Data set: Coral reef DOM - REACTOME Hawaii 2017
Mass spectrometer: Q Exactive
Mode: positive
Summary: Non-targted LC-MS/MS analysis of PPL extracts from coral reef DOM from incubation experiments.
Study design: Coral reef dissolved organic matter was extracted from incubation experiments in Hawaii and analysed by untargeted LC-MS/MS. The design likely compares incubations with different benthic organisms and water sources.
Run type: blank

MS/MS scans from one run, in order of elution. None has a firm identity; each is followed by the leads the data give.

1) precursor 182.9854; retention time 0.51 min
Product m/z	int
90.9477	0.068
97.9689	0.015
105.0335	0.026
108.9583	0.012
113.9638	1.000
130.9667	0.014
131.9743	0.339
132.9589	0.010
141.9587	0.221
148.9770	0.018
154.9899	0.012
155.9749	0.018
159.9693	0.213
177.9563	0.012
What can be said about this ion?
Likely inorganic or metal-containing ion.

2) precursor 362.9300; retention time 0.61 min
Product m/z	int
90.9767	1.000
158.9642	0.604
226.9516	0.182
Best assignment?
Probably not a sample metabolite as such: salt cluster ion, C2H9O10SNa6+.

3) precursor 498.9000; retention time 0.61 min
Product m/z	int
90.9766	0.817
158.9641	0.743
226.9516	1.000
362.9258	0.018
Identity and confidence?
Probably not a sample metabolite as such: salt cluster ion, C7H3O10F6Na6+.

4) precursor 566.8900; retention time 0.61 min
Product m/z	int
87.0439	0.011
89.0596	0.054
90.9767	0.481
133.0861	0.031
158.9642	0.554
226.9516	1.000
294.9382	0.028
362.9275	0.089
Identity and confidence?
Likely inorganic or metal-containing ion.

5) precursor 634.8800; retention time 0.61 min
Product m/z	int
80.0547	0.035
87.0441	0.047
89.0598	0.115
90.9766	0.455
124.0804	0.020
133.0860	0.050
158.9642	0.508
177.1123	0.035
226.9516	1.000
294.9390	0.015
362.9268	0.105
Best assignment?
Likely inorganic or metal-containing ion.

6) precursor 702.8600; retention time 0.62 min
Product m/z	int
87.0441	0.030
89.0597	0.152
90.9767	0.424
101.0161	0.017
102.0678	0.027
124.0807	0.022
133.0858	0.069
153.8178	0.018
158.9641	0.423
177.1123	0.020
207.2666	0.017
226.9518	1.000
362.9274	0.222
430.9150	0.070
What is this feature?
Unknown.

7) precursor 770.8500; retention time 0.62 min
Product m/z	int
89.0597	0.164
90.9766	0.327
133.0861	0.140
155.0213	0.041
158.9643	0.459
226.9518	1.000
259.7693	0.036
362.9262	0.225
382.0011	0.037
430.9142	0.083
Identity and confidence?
Unassigned.

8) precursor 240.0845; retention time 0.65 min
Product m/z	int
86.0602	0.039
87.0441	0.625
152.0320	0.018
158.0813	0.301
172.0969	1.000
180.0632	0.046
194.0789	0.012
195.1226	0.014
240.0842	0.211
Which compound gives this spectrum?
Formula candidates: C9H15NNaO5+ (96% of fragment height).

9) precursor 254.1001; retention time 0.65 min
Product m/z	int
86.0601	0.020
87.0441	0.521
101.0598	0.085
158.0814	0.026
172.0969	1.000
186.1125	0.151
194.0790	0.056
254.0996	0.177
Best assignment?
Tentatively 2-[acetyl(2-acetyloxyethyl)amino]ethyl acetate, CC(=O)OCCN(CCOC(C)=O)C(C)=O (C10H17NO5, [M+Na]+).
Ranked candidates for C10H17NO5 [M+Na]+: 2-[acetyl(2-acetyloxyethyl)amino]ethyl acetate, CC(=O)OCCN(CCOC(C)=O)C(C)=O, p=65%; something else, p=35%
Annotated peaks: 87.0441 C4H7O2+; 101.0598 C5H9O2+; 172.0969 C8H14NO3+; 186.1125 C9H16NO3+; 194.0790 C8H13NNaO3+; 254.0996 C10H17NNaO5+ (precursor)

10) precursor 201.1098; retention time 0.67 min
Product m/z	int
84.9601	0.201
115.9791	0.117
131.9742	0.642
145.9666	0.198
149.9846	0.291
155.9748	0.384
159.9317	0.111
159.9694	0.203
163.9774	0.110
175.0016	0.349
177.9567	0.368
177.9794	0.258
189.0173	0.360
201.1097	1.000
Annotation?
No annotation.

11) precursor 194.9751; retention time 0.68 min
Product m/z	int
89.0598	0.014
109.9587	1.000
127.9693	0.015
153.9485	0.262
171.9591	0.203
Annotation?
Likely inorganic or metal-containing ion.

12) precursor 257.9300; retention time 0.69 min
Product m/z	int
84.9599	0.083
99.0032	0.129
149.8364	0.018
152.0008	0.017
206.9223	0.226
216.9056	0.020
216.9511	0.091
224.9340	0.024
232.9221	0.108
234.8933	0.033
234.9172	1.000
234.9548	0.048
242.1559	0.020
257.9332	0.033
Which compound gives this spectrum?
Likely inorganic or metal-containing ion.

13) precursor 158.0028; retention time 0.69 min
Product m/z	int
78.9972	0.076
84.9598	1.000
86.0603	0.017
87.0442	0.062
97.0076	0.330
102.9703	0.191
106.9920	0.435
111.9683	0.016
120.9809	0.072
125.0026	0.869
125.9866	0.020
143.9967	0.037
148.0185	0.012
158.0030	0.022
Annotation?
Probably not a sample metabolite as such: calcium adduct ion, CaC6H4N3+.

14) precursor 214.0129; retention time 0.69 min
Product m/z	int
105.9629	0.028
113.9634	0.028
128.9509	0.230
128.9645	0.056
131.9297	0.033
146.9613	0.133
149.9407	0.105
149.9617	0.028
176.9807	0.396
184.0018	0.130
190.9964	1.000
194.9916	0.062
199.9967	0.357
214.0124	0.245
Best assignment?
Likely inorganic or metal-containing ion.

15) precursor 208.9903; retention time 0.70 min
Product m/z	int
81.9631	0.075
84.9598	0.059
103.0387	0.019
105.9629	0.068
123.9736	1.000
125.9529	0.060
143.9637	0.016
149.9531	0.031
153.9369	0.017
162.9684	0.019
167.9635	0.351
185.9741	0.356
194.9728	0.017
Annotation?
Likely inorganic or metal-containing ion.
